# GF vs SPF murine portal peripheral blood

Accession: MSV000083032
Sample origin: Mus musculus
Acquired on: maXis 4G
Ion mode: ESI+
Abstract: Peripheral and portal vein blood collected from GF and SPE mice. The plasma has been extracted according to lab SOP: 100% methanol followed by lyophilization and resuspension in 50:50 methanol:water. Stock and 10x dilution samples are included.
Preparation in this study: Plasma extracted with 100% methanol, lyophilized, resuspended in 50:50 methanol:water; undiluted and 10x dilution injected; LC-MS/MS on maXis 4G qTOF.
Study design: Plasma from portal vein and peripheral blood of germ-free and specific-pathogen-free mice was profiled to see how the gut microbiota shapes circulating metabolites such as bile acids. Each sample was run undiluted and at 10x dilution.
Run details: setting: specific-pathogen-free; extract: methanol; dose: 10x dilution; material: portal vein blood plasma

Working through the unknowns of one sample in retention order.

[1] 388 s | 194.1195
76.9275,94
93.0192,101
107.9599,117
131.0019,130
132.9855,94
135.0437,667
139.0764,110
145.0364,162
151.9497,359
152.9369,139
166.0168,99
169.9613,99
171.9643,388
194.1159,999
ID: Reads as inorganic or metal-containing ion. This scan alone may not settle the call.

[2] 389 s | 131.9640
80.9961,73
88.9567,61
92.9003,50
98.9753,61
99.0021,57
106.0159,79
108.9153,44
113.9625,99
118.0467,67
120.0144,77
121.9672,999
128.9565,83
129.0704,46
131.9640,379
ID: Reads as inorganic or metal-containing ion.

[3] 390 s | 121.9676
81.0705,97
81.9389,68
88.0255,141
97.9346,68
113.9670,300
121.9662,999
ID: Reads as inorganic or metal-containing ion.

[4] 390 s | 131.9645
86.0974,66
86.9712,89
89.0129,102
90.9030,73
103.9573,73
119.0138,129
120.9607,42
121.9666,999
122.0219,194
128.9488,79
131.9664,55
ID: Reads as inorganic or metal-containing ion.

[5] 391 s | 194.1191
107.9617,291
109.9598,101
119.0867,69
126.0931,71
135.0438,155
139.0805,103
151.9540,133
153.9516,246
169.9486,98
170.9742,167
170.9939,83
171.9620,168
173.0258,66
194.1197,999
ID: Reads as inorganic or metal-containing ion. This scan alone may not settle the call.

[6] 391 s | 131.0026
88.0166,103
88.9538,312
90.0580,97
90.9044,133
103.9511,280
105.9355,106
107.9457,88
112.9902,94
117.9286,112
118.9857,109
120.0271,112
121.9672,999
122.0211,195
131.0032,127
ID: Reads as inorganic or metal-containing ion.

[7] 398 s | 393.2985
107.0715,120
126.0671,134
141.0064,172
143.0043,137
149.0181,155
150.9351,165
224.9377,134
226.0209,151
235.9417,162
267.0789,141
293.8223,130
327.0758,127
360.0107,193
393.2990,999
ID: Ion formula probably C22H42NaO4+. Another ion of the same compound would help confirm this. Much of the strong signal is not assigned to this ion.

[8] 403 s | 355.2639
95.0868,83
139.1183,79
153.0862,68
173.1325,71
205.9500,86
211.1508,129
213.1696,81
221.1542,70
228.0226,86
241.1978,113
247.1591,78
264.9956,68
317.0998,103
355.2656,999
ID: Ion formula probably C24H35O2+.

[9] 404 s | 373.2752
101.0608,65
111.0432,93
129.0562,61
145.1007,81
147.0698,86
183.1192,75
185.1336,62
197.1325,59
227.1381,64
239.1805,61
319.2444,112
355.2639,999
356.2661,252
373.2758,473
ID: Ion formula probably C24H37O3+.

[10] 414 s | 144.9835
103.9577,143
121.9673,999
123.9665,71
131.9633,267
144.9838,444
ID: Probably not a sample metabolite as such: chromium adduct ion, CrC2H7NO3+. This scan alone may not settle the call.

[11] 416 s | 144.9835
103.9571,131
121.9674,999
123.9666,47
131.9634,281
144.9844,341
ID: Probably not a sample metabolite as such: chromium adduct ion, CrC2H7NO3+. This scan alone may not settle the call.

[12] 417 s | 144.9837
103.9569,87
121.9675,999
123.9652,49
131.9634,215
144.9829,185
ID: Probably not a sample metabolite as such: chromium adduct ion, CrC2H7NO3+. This scan alone may not settle the call.

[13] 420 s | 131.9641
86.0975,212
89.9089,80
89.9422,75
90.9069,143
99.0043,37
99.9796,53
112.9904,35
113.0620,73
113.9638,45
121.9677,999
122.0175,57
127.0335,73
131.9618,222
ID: Reads as inorganic or metal-containing ion.

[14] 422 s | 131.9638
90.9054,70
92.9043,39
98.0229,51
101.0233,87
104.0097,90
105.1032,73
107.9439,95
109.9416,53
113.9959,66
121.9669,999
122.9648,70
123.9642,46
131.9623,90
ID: Reads as inorganic or metal-containing ion. This scan alone may not settle the call.

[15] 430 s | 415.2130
119.0863,999 = C9H11+
120.0876,103
132.0057,66
133.0654,77 = C9H9O+
135.0832,697
136.0849,71
159.1174,77 = C12H15+
174.0973,69
186.9695,87
197.9508,71
233.8922,121
281.1540,77
327.1076,77
356.9456,66
ID: Ion formula probably C24H31O6+.

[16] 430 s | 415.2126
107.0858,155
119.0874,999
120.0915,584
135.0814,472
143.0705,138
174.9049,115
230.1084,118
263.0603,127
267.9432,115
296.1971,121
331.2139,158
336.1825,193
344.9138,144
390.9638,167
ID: The ion is C24H31O6+. This scan alone may not settle the call.

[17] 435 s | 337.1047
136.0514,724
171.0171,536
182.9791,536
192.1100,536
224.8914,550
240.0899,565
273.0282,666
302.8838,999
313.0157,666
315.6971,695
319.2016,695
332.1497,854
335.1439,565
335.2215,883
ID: Not annotated.

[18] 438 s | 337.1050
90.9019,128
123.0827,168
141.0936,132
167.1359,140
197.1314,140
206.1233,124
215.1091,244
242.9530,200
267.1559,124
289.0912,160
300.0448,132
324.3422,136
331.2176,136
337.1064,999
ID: Ion formula probably C18H18NaO5+. Much of the strong signal is not assigned to this ion.

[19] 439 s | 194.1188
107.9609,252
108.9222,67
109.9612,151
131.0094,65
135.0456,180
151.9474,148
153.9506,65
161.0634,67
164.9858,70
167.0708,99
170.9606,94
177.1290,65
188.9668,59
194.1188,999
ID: Ion formula probably C11H16NO2+. This scan alone may not settle the call.

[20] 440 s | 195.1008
85.0260,81
95.0528,117
97.8733,75
135.0441,131 = C8H7O2+ (loss of C3H8O)
139.0007,75
149.0132,75
149.0593,157
149.0780,117
152.9750,87
153.9491,210
154.9402,133
167.0710,999 = C9H11O3+ (loss of C2H4)
171.9612,131
195.1018,551 = C11H15O3+ (precursor)
ID: The ion is C11H15O3+. This scan alone may not settle the call.
Chance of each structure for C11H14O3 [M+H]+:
  Butyl paraben, CCCCOC(=O)c1ccc(O)cc1 (0.09)
  ethyl 3-ethoxybenzoate, CCOC(=O)c1cccc(OCC)c1 (0.05)
  Ethyl 4-ethoxybenzoate, CCOC(=O)c1ccc(OCC)cc1 (0.04)
  not listed (0.82)

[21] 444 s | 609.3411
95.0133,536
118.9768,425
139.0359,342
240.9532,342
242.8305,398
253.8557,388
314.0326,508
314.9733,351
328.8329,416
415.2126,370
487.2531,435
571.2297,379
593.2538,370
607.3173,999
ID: Ion formula probably C34H50NaO8+. Another ion of the same compound would help confirm this. Much of the strong signal is not assigned to this ion.

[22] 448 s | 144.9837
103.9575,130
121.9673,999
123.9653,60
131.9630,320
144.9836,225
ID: Ion formula probably C5H2N2NaS+. This spectrum alone may not be enough to confirm it. Much of the strong signal is not assigned to this ion.

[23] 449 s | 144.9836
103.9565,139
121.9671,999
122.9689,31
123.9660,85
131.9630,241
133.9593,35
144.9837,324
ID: Ion formula probably C5H2N2NaS+. This spectrum alone may not be enough to confirm it. Much of the strong signal is not assigned to this ion.

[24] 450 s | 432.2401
107.0870,99 = C8H11+
119.0873,999 = C9H11+
120.0591,63
120.0908,173
135.0847,275
136.0843,194
281.1413,185 = C16H17N4O+ (loss of C9H13NO)
351.1130,69
352.8481,62
397.8808,62
412.4952,66
415.2190,152
416.2094,119 = C24H26N5O2+ (loss of CH4)
428.3329,66
ID: Ion formula probably C25H30N5O2+.

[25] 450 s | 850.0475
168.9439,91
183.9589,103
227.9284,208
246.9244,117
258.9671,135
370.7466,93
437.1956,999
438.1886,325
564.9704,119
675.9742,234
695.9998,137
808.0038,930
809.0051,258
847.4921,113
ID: Mass differences fit C3H6 to 808.0038.

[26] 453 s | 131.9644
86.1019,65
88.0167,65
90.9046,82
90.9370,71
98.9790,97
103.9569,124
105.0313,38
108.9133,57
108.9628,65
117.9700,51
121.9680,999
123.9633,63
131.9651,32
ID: Reads as inorganic or metal-containing ion.

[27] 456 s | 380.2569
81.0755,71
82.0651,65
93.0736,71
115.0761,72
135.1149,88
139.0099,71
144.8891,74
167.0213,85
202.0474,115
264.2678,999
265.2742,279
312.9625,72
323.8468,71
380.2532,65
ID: The ion is C18H39NO5P+.

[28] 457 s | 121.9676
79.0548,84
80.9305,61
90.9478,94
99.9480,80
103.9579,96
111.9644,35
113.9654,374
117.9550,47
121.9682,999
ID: Reads as inorganic or metal-containing ion.

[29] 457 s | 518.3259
124.9995,90
139.0104,54
141.0478,46
168.9483,53
184.0750,999 = C5H15NO4P+
249.9237,45
280.9083,45
285.8999,54
417.0580,46
417.0869,50
468.5135,56
507.4913,50
516.3746,56
518.3250,470 = C26H49NO7P+ (precursor)
ID: A weak lead: LPC 18:3, C26H48NO7P, [M+H]+.
